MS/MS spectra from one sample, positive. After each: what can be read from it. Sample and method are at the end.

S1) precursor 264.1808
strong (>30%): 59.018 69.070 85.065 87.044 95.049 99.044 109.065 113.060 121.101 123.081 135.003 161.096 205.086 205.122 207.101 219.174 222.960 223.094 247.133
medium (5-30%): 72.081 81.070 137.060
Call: Ion formula probably C12H26NO5+. This ion alone may not settle the call. Observed at 185 s.

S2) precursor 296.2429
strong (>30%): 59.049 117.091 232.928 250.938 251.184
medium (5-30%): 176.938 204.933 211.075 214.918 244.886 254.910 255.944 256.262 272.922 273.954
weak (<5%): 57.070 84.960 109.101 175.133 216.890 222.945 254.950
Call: Ion C14H34NO5+, likely [M+NH4]+ of C14H30O5; structure open. Some main peaks are unassigned, so the spectrum may be mixed. Observed at 191 s.

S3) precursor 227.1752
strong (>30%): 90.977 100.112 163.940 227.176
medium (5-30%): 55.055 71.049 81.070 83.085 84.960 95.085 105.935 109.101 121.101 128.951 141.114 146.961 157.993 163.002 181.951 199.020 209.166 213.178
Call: Ion formula probably C12H23N2O2+. Observed at 195 s.

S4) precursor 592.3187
strong (>30%): 89.060 [C4H9O2+] 103.039 [C4H7O3+] 133.086 [C6H13O3+]
medium (5-30%): 87.044 [C4H7O2+] 147.065 [C6H11O4+] 177.112 [C8H17O4+]
weak (<5%): 90.063 191.091 193.235
Call: Ion formula probably C24H50NO15+. Observed at 197 s.

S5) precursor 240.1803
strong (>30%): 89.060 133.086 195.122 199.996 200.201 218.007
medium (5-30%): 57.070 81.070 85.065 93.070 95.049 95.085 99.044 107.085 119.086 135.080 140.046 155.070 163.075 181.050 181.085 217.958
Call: Ion C10H26NO5+, likely [M+NH4]+ of C10H22O5; structure open. Some main peaks are unassigned, so the spectrum may be mixed. Observed at 201 s.

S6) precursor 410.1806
strong (>30%): 314.102 [C17H16NO5+ (C3H12O3 lost)] 346.129 360.144 [C19H22NO6+ (CH6O2 lost)] 392.171 [C20H26NO7+ (H2O lost)]
medium (5-30%): 148.075 [C9H10NO+] 286.108 315.105 328.116 332.150 [C18H22NO5+ (C2H6O3 lost)] 393.173 410.180 [C20H28NO8+ precursor]
weak (<5%): 51.079 69.072 142.173 155.034 195.108 288.122 [C16H18NO4+ (C4H10O4 lost)] 361.145
Call: Ion formula probably C20H28NO8+. Observed at 203 s.

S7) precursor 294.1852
strong (>30%): 58.065 [C3H8N+ dimethyliminium] 231.117 [C18H15+ (C2H9NO lost)] 276.174 [C20H22N+ (H2O lost)]
medium (5-30%): 84.081 [C5H10N+] 90.976 95.085 [C7H11+ (C13H13NO lost)] 191.085 [C15H11+ (C5H13NO lost)] 205.101 [C16H13+ (C4H11NO lost)] 216.093 [C17H12+•] 277.178 294.186 [C20H24NO+ precursor]
weak (<5%): 71.049 81.070 99.044 105.069 111.042 117.070 121.101 123.080 137.096 209.118 257.968
Call: Likely E-10-Hydroxyamitriptyline, CN(C)CCC=C1c2ccccc2CC(O)c2ccccc21 (C20H23NO, [M+H]+). Likely class: Dibenzocycloheptenes. Observed at 213 s.
Ranked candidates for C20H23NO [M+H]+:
  E-10-Hydroxyamitriptyline, CN(C)CCC=C1c2ccccc2CC(O)c2ccccc21 (71%)
  CN(C)CCCC1(O)c2ccccc2C=Cc2ccccc21 (5%)
  none of these (24%)

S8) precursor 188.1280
strong (>30%): 55.055 [C4H7+ (C5H11NO3 lost)] 79.054 [C6H7+ (C3H11NO3 lost)] 81.070 [C6H9+ (C3H9NO3 lost)] 83.085 [C6H11+ (C3H7NO3 lost)] 97.101 [C7H13+ (C2H5NO3 lost)] 107.085 [C8H11+ (CH7NO3 lost)] 124.112 [C8H14N+ (CH2O2 + H2O lost)] 165.982 166.029
medium (5-30%): 55.018 [C3H3O+ (C6H15NO2 lost)] 67.054 [C5H7+ (C4H11NO3 lost)] 69.034 [C4H5O+ (C5H13NO2 lost)] 69.070 [C5H9+ (C4H9NO3 lost)] 84.960 88.021 95.086 [C7H11+ (C2H7NO3 lost)] 114.971 123.080 [C8H11O+ (CH7NO2 lost)] 125.096 [C8H13O+ (CH5NO2 lost)] 137.987 148.018 170.117 [C9H16NO2+ (H2O lost)]
Call: Ion C9H18NO3+, likely [M+H]+ of C9H17NO3; structure open. Observed at 217 s.
Ranked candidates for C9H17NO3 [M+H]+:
  9-amino-9-oxononanoic acid, NC(=O)CCCCCCCC(=O)O (12%)
  none of these (88%)

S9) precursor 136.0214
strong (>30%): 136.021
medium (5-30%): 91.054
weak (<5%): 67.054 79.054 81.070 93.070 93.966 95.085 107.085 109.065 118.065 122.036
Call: No confident formula. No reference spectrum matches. Observed at 220 s.

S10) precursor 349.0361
strong (>30%): 113.060 [C6H9O2+] 349.037 [C12H14KN4O4S+ precursor]
medium (5-30%): 146.079 180.829 234.216 244.954 320.102
Call: [M+K]+ of C12H14N4O4S; a weak lead is Sulfadimethoxine, COc1cc(NS(=O)(=O)c2ccc(N)cc2)nc(OC)n1 or something close to it. This ion alone may not settle the call. Observed at 230 s.

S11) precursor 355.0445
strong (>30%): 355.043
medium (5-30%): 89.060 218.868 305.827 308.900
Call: Reads as inorganic or metal-containing ion. Observed at 232 s.

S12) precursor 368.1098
strong (>30%): 350.099 [C18H17NNaO5+ (H2O lost)] 368.110 [C18H19NNaO6+ precursor]
medium (5-30%): 351.103
Call: Ion formula probably C18H19NNaO6+. This scan alone may not settle the call. Observed at 232 s.

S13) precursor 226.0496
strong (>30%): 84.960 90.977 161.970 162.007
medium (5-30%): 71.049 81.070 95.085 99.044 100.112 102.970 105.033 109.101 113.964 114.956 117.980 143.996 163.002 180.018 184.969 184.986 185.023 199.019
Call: Fragments with one fitting formula: 71.049 C4H7O+. No confident formula. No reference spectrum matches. Observed at 239 s.

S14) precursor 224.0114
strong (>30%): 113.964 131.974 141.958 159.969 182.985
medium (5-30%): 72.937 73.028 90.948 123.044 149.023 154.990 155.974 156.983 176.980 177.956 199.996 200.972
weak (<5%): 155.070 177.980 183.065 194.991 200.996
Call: Reads as inorganic or metal-containing ion. Observed at 244 s.

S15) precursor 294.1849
strong (>30%): 58.065 [C3H8N+] 276.174 [C20H22N+ (H2O lost)]
medium (5-30%): 84.081 [C5H10N+] 277.178
weak (<5%): 90.977 101.060 157.049 216.093 231.117 [C18H15+ (C2H9NO lost)] 294.183 [C20H24NO+ precursor]
Call: Tentatively E-10-Hydroxyamitriptyline, CN(C)CCC=C1c2ccccc2CC(O)c2ccccc21 (C20H23NO, [M+H]+). Likely class: Dibenzocycloheptenes. Observed at 253 s.
Ranked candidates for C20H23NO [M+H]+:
  E-10-Hydroxyamitriptyline, CN(C)CCC=C1c2ccccc2CC(O)c2ccccc21 (69%)
  CN(C)CCCC1(O)c2ccccc2C=Cc2ccccc21 (7%)
  none of these (24%)

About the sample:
MS platform: Q Exactive
Study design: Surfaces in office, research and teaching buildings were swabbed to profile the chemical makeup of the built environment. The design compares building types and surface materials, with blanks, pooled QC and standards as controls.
Method: C18 positive ESI Q Exactive Plus
Run type: blank
Study: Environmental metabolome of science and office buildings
